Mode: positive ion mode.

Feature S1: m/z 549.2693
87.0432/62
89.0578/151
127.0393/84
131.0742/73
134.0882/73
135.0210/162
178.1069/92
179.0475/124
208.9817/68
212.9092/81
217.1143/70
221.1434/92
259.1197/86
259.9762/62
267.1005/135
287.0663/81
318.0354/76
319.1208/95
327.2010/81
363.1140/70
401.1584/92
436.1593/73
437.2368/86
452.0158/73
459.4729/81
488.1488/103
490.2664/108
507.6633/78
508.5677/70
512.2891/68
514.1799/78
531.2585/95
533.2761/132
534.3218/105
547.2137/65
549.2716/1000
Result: Best ion formula, uncertain: C29H41O10+. This ion alone may not settle the call. Elutes at 2.6 min.

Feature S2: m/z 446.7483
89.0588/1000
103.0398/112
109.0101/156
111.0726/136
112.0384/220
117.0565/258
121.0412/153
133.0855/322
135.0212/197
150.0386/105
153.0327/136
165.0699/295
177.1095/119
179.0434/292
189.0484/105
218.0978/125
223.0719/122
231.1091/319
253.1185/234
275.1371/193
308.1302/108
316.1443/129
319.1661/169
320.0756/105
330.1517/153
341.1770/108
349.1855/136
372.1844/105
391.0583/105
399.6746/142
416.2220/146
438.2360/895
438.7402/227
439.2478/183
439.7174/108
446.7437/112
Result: Low-mass fragments fit 112.0384 C5H6NO2+, 89.0588 C4H9O2+. No confident formula. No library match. Elutes at 2.9 min.

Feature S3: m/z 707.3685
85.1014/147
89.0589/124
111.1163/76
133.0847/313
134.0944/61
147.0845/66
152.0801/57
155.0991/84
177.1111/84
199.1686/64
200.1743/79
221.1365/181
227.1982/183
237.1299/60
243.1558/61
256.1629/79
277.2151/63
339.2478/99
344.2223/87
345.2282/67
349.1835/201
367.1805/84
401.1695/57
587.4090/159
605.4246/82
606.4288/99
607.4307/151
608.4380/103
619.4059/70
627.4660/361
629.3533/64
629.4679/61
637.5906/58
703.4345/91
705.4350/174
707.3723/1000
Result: Low-mass fragments fit 111.1163 C8H15+, 89.0589 C4H9O2+, 85.1014 C6H13+. No confident formula. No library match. Elutes at 5.7 min.

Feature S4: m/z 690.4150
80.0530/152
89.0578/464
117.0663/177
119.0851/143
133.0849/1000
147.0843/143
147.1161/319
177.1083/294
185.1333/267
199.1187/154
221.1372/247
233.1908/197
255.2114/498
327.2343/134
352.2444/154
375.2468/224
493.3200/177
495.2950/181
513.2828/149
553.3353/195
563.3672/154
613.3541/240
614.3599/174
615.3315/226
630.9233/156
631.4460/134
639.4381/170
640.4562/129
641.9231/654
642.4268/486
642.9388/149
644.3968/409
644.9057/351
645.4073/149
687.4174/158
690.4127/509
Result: Low-mass fragments fit 147.1161 C11H15+, 119.0851 C9H11+. No confident formula. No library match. Elutes at 6.0 min.

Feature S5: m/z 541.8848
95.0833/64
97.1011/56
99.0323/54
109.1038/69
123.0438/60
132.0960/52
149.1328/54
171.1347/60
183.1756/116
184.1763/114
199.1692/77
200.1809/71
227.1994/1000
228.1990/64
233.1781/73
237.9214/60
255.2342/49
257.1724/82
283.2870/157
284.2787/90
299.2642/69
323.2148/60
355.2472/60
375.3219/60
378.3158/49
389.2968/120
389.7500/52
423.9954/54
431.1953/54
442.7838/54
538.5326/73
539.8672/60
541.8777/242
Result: Low-mass fragments fit 149.1328 C11H17+, 97.1011 C7H13+. No confident formula. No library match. Elutes at 8.7 min.

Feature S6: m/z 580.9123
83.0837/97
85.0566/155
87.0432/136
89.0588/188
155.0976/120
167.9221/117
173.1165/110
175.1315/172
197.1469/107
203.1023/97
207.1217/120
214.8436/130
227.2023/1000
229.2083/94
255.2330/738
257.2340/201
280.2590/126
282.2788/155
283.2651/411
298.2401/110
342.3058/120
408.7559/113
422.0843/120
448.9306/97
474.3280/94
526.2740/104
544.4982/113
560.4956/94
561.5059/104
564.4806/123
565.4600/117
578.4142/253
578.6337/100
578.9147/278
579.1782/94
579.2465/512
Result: Low-mass fragments fit 89.0588 C4H9O2+, 87.0432 C4H7O2+. No confident formula. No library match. Elutes at 9.1 min.

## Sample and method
Source: Homo sapiens
Mass spectrometer: maXis impact HD
Material: stool (fecal swab)
Method: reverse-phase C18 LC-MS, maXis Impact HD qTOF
Extract: 90% ethanol-water
Data set: American Gut Phase 1 - Metabolomics
